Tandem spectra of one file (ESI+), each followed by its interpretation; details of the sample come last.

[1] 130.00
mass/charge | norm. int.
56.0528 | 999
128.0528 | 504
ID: Likely inorganic or metal-containing ion. A better scan would help confirm this. Eluted at 548 s.

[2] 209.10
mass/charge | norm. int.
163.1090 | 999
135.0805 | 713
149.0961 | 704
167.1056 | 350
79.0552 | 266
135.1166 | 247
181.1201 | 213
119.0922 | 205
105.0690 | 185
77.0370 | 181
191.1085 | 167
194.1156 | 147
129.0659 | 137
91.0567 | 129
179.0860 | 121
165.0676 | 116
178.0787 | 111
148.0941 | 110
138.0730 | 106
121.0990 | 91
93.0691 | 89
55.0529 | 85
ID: Likely inorganic or metal-containing ion. A better scan would help confirm this. Eluted at 549 s.

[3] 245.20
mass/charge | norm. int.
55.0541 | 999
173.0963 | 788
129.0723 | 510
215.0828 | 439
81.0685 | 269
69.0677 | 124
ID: Likely inorganic or metal-containing ion. A better scan would help confirm this. Eluted at 549 s.

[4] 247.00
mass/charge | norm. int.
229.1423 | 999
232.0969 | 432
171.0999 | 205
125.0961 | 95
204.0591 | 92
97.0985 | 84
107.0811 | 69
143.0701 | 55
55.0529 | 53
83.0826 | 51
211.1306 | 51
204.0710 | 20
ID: Unassigned. Eluted at 549 s.

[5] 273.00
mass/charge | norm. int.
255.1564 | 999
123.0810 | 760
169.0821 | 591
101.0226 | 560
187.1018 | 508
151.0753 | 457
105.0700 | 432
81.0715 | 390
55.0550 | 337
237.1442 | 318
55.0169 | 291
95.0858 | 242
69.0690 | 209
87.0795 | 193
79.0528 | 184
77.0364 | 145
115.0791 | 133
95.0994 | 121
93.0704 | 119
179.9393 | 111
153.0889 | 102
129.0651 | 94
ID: Likely inorganic or metal-containing ion. A better scan would help confirm this. Eluted at 549 s.

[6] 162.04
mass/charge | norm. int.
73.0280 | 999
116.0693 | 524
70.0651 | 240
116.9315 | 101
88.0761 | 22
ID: Small ions: 73.0280 C3H5O2+. Eluted at 549 s.

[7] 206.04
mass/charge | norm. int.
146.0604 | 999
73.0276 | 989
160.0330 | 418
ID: Likely inorganic or metal-containing ion. A better scan would help confirm this. Eluted at 550 s.

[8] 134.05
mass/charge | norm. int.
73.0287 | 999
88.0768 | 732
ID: Likely inorganic or metal-containing ion. A better scan would help confirm this. Eluted at 550 s.

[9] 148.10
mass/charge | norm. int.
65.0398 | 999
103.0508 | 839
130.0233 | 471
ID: Likely inorganic or metal-containing ion. A better scan would help confirm this. Eluted at 550 s.

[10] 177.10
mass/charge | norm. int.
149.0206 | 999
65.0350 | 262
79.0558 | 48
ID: Likely inorganic or metal-containing ion. A better scan would help confirm this. Eluted at 551 s.

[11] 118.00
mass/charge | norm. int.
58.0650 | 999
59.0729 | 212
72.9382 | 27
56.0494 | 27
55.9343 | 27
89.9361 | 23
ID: Likely inorganic or metal-containing ion. A better scan would help confirm this. Eluted at 551 s.

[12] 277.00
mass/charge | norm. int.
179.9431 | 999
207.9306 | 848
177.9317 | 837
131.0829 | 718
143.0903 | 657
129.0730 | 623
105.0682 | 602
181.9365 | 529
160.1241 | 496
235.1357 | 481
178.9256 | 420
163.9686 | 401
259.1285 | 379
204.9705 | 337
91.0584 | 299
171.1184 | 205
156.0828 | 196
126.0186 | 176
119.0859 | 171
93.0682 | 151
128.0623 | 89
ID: Likely inorganic or metal-containing ion. A better scan would help confirm this. Eluted at 551 s.

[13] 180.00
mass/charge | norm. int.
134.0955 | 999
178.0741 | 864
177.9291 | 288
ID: Likely inorganic or metal-containing ion. A better scan would help confirm this. Eluted at 551 s.

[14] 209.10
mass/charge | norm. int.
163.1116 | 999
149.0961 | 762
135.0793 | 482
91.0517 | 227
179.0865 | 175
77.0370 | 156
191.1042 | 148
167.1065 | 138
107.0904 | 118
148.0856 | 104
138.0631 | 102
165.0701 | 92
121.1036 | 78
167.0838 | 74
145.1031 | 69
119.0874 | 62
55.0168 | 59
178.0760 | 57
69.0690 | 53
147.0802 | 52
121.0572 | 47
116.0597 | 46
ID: Likely inorganic or metal-containing ion. A better scan would help confirm this. Eluted at 551 s.

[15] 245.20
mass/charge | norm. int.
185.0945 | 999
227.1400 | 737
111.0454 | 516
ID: Likely inorganic or metal-containing ion. A better scan would help confirm this. Eluted at 551 s.

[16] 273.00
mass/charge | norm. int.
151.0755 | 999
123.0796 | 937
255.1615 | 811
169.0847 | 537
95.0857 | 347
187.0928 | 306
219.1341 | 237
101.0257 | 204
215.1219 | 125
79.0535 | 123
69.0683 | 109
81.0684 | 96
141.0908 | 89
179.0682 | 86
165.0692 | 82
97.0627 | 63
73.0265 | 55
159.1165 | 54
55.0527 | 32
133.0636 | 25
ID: Likely inorganic or metal-containing ion. A better scan would help confirm this. Eluted at 552 s.

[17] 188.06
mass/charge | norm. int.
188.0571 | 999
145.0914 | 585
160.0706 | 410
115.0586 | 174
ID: Likely inorganic or metal-containing ion. A better scan would help confirm this. Eluted at 552 s.

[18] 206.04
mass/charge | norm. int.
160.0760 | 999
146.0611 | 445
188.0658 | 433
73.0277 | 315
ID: Likely inorganic or metal-containing ion. A better scan would help confirm this. Eluted at 552 s.

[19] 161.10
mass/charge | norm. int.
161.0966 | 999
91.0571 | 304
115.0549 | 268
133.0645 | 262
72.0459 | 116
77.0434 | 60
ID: Likely inorganic or metal-containing ion. A better scan would help confirm this. Eluted at 553 s.

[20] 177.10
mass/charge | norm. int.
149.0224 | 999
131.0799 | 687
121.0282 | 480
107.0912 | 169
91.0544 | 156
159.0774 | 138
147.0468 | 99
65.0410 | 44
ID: Likely inorganic or metal-containing ion. A better scan would help confirm this. Eluted at 553 s.

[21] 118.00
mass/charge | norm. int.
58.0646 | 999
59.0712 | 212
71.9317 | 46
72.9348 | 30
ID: Likely inorganic or metal-containing ion. A better scan would help confirm this. Eluted at 553 s.

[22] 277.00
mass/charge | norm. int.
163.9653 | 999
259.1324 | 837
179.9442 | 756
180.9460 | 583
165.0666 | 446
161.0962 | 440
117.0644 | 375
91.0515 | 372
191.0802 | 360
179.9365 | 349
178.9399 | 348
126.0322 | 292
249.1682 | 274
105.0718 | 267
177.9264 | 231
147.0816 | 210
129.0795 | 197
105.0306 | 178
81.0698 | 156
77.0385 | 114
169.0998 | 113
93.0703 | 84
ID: Likely inorganic or metal-containing ion. A better scan would help confirm this. Eluted at 553 s.

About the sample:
Organism or sample type: Mus musculus
Instrument: ABI Sciex 5600 TripleTOF
Preparation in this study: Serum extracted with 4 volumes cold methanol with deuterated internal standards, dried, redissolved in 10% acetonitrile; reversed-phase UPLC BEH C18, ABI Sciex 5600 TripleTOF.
Genotype: Ahr heterozygous (Ahr+/-)
Treatment: none (chow diet)
Material: serum
Sample: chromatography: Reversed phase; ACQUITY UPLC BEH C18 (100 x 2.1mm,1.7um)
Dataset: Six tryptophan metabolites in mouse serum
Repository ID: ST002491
